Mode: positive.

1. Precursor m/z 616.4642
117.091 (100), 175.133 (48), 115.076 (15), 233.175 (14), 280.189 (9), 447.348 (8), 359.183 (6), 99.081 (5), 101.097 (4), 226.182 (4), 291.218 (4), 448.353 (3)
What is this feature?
By mass alone: 117.091 C6H13O2+, 115.076 C6H11O2+. Retention 545 s.

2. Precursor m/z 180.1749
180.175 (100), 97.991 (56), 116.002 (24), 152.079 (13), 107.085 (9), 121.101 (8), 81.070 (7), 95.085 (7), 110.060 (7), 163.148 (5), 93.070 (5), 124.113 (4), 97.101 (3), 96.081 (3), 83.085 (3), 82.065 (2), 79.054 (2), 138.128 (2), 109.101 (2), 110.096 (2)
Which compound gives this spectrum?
By mass alone: 163.148 C12H19+, 124.113 C8H14N+, 121.101 C9H13+, 107.085 C8H11+, 97.101 C7H13+, 96.081 C6H10N+, 95.085 C7H11+, 93.070 C7H9+, 83.085 C6H11+, 81.070 C6H9+. Retention 546 s.

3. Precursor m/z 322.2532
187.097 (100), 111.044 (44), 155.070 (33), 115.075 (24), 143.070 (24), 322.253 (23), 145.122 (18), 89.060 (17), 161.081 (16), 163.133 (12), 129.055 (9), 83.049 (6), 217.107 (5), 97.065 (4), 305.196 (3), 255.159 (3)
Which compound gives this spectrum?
By mass alone: 145.122 C8H17O2+, 115.075 C6H11O2+, 111.044 C6H7O2+, 89.060 C4H9O2+, 83.049 C5H7O+. Commonly read as 89.060 (polyethylene glycol unit), though other structures fit. Retention 558 s.

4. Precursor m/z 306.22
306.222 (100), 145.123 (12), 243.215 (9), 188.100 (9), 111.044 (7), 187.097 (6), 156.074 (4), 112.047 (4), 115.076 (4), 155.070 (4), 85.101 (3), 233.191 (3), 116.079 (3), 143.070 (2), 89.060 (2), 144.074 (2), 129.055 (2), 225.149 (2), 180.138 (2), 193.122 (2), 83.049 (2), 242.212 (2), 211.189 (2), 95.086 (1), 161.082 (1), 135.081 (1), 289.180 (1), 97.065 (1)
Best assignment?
By mass alone: 145.123 C8H17O2+, 115.076 C6H11O2+, 97.065 C6H9O+, 95.086 C7H11+, 89.060 C4H9O2+, 85.101 C6H13+, 83.049 C5H7O+. Commonly read as 89.060 (polyethylene glycol unit), though other structures fit. Retention 558 s.

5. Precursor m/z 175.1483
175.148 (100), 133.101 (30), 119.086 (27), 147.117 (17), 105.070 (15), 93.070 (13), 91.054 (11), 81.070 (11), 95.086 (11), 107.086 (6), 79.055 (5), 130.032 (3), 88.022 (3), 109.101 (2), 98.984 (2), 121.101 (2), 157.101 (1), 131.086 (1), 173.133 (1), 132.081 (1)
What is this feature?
By mass alone: 147.117 C11H15+, 133.101 C10H13+, 121.101 C9H13+, 119.086 C9H11+, 109.101 C8H13+, 107.086 C8H11+, 105.070 C8H9+, 95.086 C7H11+, 93.070 C7H9+, 91.054 C7H7+, 81.070 C6H9+, 79.055 C6H7+. Commonly read as 91.054 (benzyl or tropylium), though other structures fit. Retention 560 s.

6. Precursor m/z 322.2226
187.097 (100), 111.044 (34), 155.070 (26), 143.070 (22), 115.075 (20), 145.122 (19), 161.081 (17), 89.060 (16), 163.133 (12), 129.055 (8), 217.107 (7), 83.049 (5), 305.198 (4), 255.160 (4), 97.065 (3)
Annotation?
By mass alone: 163.133 C8H19O3+, 161.081 C7H13O4+, 145.122 C8H17O2+, 115.075 C6H11O2+, 111.044 C6H7O2+, 89.060 C4H9O2+. Commonly read as 89.060 (polyethylene glycol unit), though other structures fit. Retention 560 s.

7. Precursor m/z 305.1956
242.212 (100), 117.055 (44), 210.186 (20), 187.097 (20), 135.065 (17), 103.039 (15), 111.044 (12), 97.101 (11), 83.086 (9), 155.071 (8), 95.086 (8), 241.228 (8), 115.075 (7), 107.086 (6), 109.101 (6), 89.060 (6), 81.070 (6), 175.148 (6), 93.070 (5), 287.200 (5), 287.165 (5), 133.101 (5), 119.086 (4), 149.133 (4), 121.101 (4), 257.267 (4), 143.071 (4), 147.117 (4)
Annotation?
By mass alone: 135.065 C5H11O4+, 117.055 C5H9O3+, 115.075 C6H11O2+, 109.101 C8H13+, 103.039 C4H7O3+, 97.101 C7H13+, 95.086 C7H11+, 93.070 C7H9+, 89.060 C4H9O2+, 83.086 C6H11+, 81.070 C6H9+. Retention 561 s.

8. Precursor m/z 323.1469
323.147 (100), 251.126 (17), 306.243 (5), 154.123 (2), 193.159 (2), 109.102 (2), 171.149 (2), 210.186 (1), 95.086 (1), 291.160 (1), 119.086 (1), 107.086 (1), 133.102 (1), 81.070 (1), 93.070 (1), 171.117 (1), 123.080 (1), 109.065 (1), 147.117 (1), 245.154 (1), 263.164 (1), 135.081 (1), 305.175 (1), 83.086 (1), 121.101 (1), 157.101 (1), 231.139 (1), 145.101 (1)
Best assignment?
By mass alone: 171.149 C9H19N2O+, 171.117 C13H15+, 154.123 C9H16NO+, 147.117 C11H15+, 135.081 C9H11O+, 133.102 C10H13+, 123.080 C8H11O+, 119.086 C9H11+, 109.102 C8H13+, 109.065 C7H9O+, 107.086 C8H11+, 95.086 C7H11+, 93.070 C7H9+, 81.070 C6H9+. Retention 563 s.

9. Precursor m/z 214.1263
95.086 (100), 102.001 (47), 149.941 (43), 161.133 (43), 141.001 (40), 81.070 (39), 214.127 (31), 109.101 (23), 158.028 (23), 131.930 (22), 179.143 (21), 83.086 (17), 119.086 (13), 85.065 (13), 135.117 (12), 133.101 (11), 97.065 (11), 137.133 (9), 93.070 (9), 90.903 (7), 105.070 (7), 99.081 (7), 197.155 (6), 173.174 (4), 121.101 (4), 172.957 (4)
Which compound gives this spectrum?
By mass alone: 137.133 C10H17+, 135.117 C10H15+, 109.101 C8H13+, 99.081 C6H11O+, 97.065 C6H9O+, 95.086 C7H11+, 93.070 C7H9+, 85.065 C5H9O+, 83.086 C6H11+, 81.070 C6H9+. Retention 566 s.

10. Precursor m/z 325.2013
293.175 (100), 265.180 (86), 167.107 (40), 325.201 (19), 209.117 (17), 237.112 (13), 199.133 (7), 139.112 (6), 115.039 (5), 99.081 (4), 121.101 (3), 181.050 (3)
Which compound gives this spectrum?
By mass alone: 167.107 C10H15O2+, 139.112 C9H15O+, 115.039 C5H7O3+. Retention 572 s.

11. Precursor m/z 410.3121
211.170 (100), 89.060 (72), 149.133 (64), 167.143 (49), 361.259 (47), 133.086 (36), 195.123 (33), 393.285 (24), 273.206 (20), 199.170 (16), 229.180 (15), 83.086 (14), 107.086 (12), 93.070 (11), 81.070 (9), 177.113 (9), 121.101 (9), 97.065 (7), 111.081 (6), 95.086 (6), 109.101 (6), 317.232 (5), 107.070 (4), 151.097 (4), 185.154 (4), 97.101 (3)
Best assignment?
By mass alone: 167.143 C11H19O+, 149.133 C11H17+, 133.086 C6H13O3+, 121.101 C9H13+, 111.081 C7H11O+, 109.101 C8H13+, 107.086 C8H11+, 97.065 C6H9O+, 95.086 C7H11+, 93.070 C7H9+, 89.060 C4H9O2+, 83.086 C6H11+, 81.070 C6H9+. Commonly read as 133.086 (polyethylene glycol unit), 89.060 (polyethylene glycol unit), though other structures fit. Retention 573 s.

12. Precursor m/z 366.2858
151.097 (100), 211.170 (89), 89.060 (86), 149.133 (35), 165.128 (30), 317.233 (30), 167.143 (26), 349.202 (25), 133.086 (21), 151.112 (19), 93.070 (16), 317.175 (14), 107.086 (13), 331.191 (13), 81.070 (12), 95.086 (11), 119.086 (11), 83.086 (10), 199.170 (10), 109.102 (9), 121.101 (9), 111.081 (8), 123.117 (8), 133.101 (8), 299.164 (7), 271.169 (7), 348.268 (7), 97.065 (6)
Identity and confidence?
By mass alone: 165.128 C11H17O+, 151.112 C10H15O+, 151.097 C6H15O4+, 149.133 C11H17+, 133.101 C10H13+, 133.086 C6H13O3+, 123.117 C9H15+, 121.101 C9H13+, 119.086 C9H11+, 111.081 C7H11O+, 109.102 C8H13+, 107.086 C8H11+, 97.065 C6H9O+, 95.086 C7H11+, 93.070 C7H9+, 89.060 C4H9O2+, 83.086 C6H11+, 81.070 C6H9+. Commonly read as 133.086 (polyethylene glycol unit), 89.060 (polyethylene glycol unit), though other structures fit. Retention 573 s.

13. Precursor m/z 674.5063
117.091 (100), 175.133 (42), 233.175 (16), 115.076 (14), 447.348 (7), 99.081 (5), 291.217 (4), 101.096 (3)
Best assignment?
By mass alone: 117.091 C6H13O2+, 115.076 C6H11O2+. Retention 573 s.

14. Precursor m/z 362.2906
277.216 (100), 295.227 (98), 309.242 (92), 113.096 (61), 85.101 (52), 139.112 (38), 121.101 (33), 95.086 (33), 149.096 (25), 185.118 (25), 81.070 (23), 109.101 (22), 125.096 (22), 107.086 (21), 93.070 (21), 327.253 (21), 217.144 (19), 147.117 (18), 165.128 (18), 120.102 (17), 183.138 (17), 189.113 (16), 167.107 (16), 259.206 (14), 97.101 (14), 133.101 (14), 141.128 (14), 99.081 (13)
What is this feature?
By mass alone: 149.096 C10H13O+, 147.117 C11H15+, 141.128 C9H17O+, 139.112 C9H15O+, 125.096 C8H13O+, 121.101 C9H13+, 120.102 C5H14NO2+, 113.096 C7H13O+, 109.101 C8H13+, 107.086 C8H11+, 99.081 C6H11O+, 97.101 C7H13+, 95.086 C7H11+, 93.070 C7H9+, 85.101 C6H13+, 81.070 C6H9+. Retention 578 s.

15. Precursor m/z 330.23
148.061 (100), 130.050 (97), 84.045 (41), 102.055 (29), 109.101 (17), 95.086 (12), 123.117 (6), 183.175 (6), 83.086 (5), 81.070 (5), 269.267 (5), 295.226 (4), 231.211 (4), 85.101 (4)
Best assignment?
By mass alone: 130.050 C5H8NO3+, 123.117 C9H15+, 109.101 C8H13+, 102.055 C4H8NO2+, 95.086 C7H11+, 84.045 C4H6NO+, 83.086 C6H11+, 81.070 C6H9+. Commonly read as 84.045 (glutamate or glutamine fragment), though other structures fit. Retention 579 s.

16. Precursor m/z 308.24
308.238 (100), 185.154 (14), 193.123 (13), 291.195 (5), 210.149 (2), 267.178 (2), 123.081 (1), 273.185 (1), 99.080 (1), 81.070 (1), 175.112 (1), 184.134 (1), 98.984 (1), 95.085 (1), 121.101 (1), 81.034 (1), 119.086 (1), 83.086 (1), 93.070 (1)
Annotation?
By mass alone: 99.080 C6H11O+, 81.070 C6H9+. Retention 580 s.

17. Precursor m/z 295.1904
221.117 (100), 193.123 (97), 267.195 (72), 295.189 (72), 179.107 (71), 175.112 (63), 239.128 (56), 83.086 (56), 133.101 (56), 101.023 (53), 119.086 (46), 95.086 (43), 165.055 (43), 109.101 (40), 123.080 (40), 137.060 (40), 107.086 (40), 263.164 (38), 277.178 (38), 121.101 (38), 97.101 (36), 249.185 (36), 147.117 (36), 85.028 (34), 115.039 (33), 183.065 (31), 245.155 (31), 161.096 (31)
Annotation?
By mass alone: 147.117 C11H15+, 137.060 C8H9O2+, 133.101 C10H13+, 123.080 C8H11O+, 121.101 C9H13+, 119.086 C9H11+, 115.039 C5H7O3+, 109.101 C8H13+, 107.086 C8H11+, 101.023 C4H5O3+, 97.101 C7H13+, 95.086 C7H11+, 85.028 C4H5O2+, 83.086 C6H11+. Retention 582 s.

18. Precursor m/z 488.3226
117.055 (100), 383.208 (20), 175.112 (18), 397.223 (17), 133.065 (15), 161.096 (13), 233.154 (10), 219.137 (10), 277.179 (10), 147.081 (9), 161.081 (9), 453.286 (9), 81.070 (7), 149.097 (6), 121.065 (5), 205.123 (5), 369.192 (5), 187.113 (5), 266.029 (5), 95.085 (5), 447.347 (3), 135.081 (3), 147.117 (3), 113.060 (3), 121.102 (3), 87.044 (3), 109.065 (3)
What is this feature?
By mass alone: 161.081 C7H13O4+, 149.097 C10H13O+, 121.065 C8H9O+, 117.055 C5H9O3+, 81.070 C6H9+. Retention 584 s.

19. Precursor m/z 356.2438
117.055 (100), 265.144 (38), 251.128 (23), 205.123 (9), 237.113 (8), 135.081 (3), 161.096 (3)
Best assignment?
By mass alone: 117.055 C5H9O3+. Retention 589 s.

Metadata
Source given for the study: environmental samples
Instrument: Q Exactive
Extract: solid-phase extraction (PPL)
Material: reef seawater dissolved organic matter (PPL extract)
Setting: coral reef, Moorea
Study: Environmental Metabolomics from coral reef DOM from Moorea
